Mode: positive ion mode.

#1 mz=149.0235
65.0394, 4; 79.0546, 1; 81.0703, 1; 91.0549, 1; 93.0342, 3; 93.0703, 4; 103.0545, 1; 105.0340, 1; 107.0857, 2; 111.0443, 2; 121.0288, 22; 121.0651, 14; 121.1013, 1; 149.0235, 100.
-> Neutral losses: CO to 121.0288. Ion formula C8H5O3+; adduct and structure open. This scan alone may not settle the call. tR 363 s.

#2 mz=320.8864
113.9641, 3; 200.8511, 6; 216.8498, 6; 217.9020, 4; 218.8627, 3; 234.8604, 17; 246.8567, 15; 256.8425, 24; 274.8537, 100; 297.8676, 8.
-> Reads as inorganic or metal-containing ion. tR 717 s.

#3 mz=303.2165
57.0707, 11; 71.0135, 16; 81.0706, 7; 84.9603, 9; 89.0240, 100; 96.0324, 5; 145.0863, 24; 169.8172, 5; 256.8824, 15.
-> Tentatively dibutyl 2-butoxybutanedioate, CCCCOC(=O)CC(OCCCC)C(=O)OCCCC (C16H30O5, [M+H]+). tR 435 s.
Candidates for C16H30O5 [M+H]+, with the chance of each: dibutyl 2-butoxybutanedioate, CCCCOC(=O)CC(OCCCC)C(=O)OCCCC: 0.58 | bis(2-methylpropyl) 2-(2-methylpropoxy)butanedioate, CC(C)COC(=O)CC(OCC(C)C)C(=O)OCC(C)C: 0.09 | other: 0.33

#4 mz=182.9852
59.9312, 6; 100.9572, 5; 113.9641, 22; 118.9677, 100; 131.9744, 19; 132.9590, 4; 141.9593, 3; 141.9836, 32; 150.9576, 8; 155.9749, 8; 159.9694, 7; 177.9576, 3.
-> Reads as inorganic or metal-containing ion. tR 497 s.

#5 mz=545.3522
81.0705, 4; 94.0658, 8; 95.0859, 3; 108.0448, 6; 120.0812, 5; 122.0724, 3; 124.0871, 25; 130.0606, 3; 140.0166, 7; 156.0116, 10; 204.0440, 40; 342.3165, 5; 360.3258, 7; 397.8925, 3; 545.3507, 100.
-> Low-mass fragments fit 124.0871 C6H10N3+, 120.0812 C8H10N+, 108.0448 C6H6NO+, 95.0859 C7H11+, 94.0658 C6H8N+, 81.0705 C6H9+. Formula: undetermined. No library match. tR 533 s.

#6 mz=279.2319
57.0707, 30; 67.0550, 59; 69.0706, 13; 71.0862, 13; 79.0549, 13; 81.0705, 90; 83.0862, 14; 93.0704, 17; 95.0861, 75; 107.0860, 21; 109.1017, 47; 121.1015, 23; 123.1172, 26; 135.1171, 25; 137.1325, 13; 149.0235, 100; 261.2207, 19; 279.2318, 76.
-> Ion formula C18H31O2+; adduct and structure open. tR 412 s.

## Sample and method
Sample origin: Homo sapiens
Mass spectrometer: Q Exactive
Extract: methanol-water (4:1)
Material: blood plasma
Method: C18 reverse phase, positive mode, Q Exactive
Clinical group: Alzheimer's disease or chronic illness
Project: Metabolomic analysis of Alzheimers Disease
